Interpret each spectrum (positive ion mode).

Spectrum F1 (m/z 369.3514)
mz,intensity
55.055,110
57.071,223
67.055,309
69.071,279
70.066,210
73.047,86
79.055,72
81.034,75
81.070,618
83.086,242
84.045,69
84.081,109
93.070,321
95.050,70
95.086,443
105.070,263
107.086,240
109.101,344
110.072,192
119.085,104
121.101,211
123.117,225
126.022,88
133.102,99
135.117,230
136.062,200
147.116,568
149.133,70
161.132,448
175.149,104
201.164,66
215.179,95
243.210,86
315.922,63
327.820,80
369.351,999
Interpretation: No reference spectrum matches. No formula scored well. Fragments with one fitting formula: 161.132 C12H17+, 149.133 C11H17+, 147.116 C11H15+, 135.117 C10H15+, 133.102 C10H13+, 123.117 C9H15+, 121.101 C9H13+, 119.085 C9H11+, 110.072 C5H8N3+, 109.101 C8H13+, 107.086 C8H11+, 105.070 C8H9+, 95.086 C7H11+, 95.050 C6H7O+, 93.070 C7H9+, 84.081 C5H10N+, 84.045 C4H6NO+, 83.086 C6H11+, 81.070 C6H9+, 81.034 C5H5O+, 79.055 C6H7+, 70.066 C4H8N+, 69.071 C5H9+, 67.055 C5H7+, 57.071 C4H9+, 55.055 C4H7+. Commonly read as 110.072 (histidine immonium), 84.081 (lysine or pipecolate immonium), 70.066 (proline immonium), though other structures fit. RT = 73 s

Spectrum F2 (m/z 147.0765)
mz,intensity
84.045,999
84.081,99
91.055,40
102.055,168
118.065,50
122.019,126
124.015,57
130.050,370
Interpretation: Likely Glutamine, NC(=O)CCC(N)C(=O)O (C5H10N2O3, [M+H]+). Likely class: Carboxylic acids and derivatives. Confidence 0.87. RT = 71 s.
Structure candidates for C5H10N2O3 [M+H]+, most likely first: Glutamine, NC(=O)CCC(N)C(=O)O: 87% | something else: 13%
Fragment ions: 84.045 = C4H6NO+ | 102.055 = C4H8NO2+ | 130.050 = C5H8NO3+

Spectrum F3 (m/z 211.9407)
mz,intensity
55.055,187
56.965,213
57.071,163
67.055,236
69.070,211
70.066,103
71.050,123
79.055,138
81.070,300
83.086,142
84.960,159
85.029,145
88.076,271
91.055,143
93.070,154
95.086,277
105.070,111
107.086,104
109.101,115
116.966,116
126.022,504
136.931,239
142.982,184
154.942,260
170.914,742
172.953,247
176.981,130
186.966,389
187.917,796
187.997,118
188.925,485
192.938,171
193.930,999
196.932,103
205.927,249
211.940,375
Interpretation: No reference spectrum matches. No formula scored well. Neutral losses: H2O to 193.930. RT = 73 s

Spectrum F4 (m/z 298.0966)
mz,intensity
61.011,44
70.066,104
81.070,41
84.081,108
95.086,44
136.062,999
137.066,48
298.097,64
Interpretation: Likely 5'-methylthioadenosine, CSCC1OC(n2cnc3c(N)ncnc32)C(O)C1O (C11H15N5O3S, [M+H]+). Likely class: 5'-deoxyribonucleosides. Confidence 0.80. RT = 73 s.
Structure candidates for C11H15N5O3S [M+H]+, most likely first: 5'-methylthioadenosine, CSCC1OC(n2cnc3c(N)ncnc32)C(O)C1O: 80% | something else: 20%
Fragment ions: 61.011 = C2H5S+ | 70.066 = C4H8N+ | 81.070 = C6H9+ | 84.081 = C5H10N+ | 95.086 = C7H11+ | 136.062 = C5H6N5+ protonated adenine | 298.097 = C11H16N5O3S+ (precursor)

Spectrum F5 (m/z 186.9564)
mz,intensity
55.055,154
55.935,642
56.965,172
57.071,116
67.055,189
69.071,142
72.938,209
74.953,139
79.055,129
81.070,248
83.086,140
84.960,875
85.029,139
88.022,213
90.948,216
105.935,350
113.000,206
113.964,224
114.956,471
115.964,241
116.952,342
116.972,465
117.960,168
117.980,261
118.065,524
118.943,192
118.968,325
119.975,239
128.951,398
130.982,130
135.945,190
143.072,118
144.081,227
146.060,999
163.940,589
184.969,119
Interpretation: Reads as inorganic or metal-containing ion. Confidence 0.80. RT = 73 s

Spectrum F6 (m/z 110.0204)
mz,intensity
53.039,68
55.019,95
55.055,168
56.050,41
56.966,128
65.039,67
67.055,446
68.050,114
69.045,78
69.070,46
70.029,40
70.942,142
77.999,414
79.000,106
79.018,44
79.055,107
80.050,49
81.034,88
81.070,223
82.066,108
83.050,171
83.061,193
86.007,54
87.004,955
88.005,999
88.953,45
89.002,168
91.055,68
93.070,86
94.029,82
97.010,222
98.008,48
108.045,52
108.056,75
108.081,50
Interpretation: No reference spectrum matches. No formula scored well. Fragments with one fitting formula: 65.039 C5H5+, 55.019 C3H3O+. RT = 77 s

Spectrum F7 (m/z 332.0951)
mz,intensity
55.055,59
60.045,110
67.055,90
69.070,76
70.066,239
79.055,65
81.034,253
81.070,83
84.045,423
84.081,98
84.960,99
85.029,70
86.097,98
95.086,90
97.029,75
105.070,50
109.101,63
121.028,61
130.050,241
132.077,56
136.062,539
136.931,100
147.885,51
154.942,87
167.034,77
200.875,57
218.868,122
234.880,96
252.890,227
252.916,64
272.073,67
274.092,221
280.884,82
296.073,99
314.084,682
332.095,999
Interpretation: Best ion formula, uncertain: C11H19NNaO9+. A better scan would help confirm this. Confidence 0.74. RT = 80 s.
Fragment ions: 55.055 = C4H7+ | 60.045 = C2H6NO+ | 67.055 = C5H7+ | 69.070 = C5H9+ | 70.066 = C4H8N+ | 79.055 = C6H7+ | 81.034 = C5H5O+ | 81.070 = C6H9+ | 84.045 = C4H6NO+ | 84.081 = C5H10N+ | 85.029 = C4H5O2+ | 86.097 = C5H12N+ | 95.086 = C7H11+ | 97.029 = C5H5O2+ | 105.070 = C8H9+ | 109.101 = C8H13+ | 121.028 = C7H5O2+ | 130.050 = C5H8NO3+ | 167.034 = C8H7O4+ | 314.084 = C11H17NNaO8+ | 332.095 = C11H19NNaO9+ (precursor)

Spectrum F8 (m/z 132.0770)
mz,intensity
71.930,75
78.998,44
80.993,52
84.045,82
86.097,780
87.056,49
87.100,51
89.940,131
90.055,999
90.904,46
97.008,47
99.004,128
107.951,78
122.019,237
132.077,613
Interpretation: Likely Creatine, CN(CC(=O)O)C(=N)N (C4H9N3O2, [M+H]+). RT = 80 s

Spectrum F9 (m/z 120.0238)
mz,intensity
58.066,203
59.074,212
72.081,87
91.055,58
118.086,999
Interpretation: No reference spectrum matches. No formula scored well. RT = 77 s

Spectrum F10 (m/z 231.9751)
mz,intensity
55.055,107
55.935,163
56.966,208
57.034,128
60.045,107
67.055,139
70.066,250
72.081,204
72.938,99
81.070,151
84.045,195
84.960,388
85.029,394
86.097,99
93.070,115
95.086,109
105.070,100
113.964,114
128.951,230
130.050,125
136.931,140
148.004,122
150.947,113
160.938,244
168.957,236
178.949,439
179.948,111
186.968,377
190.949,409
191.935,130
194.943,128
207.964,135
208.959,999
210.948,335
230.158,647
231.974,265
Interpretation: Reads as inorganic or metal-containing ion. A better scan would help confirm this. Confidence 0.78. RT = 74 s

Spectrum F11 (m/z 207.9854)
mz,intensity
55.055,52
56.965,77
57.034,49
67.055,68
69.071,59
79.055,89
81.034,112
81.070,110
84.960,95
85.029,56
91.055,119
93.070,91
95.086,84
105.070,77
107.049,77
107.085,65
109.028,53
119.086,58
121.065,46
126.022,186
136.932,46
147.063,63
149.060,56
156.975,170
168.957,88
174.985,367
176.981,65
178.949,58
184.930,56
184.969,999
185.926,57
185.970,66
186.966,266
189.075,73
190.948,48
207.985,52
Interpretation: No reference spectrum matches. No formula scored well. RT = 74 s

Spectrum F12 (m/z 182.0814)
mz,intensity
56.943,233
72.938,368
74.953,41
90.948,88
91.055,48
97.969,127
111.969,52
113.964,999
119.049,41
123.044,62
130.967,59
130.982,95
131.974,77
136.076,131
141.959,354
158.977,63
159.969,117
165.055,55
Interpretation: Ion formula C9H12NO3+; adduct and structure open. A better scan would help confirm this. Much of the strong signal is not assigned to this ion. RT = 75 s

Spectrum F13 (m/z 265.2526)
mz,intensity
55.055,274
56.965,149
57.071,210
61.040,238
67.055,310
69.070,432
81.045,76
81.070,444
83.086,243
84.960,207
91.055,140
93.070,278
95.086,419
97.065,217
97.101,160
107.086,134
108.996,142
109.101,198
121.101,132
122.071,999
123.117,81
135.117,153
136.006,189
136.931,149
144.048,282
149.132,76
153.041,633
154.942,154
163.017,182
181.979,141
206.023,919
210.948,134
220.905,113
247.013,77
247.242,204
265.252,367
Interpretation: Ion formula C18H33O+; adduct and structure open. RT = 70 s

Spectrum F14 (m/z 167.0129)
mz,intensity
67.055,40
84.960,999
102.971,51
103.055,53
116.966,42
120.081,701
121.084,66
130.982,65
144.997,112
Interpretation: Likely calcium adduct ion: CaC5H7N2O2+. A better scan would help confirm this. Confidence 0.84. RT = 71 s

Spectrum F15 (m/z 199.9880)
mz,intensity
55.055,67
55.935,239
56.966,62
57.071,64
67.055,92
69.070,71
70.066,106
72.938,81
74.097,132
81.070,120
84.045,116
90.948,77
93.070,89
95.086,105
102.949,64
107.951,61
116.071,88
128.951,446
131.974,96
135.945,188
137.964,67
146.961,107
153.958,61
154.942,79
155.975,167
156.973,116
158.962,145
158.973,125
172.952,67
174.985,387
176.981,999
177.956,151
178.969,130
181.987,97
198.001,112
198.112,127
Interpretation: Reads as inorganic or metal-containing ion. Confidence 0.80. RT = 70 s

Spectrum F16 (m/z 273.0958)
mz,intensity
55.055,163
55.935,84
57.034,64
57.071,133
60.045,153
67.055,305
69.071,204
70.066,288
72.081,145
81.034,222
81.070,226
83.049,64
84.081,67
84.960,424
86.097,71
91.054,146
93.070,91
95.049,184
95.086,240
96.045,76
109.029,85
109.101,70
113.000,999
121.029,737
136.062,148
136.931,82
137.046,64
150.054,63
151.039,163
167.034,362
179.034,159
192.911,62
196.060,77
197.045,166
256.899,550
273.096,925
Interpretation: C11H14N4NaO3+; most likely C11H14N4O3 as [M+Na]+. No structure assigned. This ion alone may not settle the call. Confidence 0.75. RT = 72 s.
Fragment ions: 55.055 = C4H7+ | 57.034 = C3H5O+ | 57.071 = C4H9+ | 60.045 = C2H6NO+ | 67.055 = C5H7+ | 69.071 = C5H9+ | 70.066 = C4H8N+ | 72.081 = C4H10N+ | 81.034 = C5H5O+ | 81.070 = C6H9+ | 83.049 = C5H7O+ | 84.081 = C5H10N+ | 86.097 = C5H12N+ | 91.054 = C7H7+ | 93.070 = C7H9+ | 95.049 = C6H7O+ | 95.086 = C7H11+ | 96.045 = C5H6NO+ | 109.029 = C6H5O2+ | 109.101 = C8H13+ | 121.029 = C7H5O2+ | 137.046 = C5H5N4O+ | 151.039 = C8H7O3+ | 167.034 = C7H4N4Na+ | 197.045 = C8H6N4NaO+ | 273.096 = C11H14N4NaO3+ (precursor)

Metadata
Sample origin: Mus musculus
Instrument: Q Exactive
Material: heart slices
Method: C8 column, positive mode, Q Exactive
Data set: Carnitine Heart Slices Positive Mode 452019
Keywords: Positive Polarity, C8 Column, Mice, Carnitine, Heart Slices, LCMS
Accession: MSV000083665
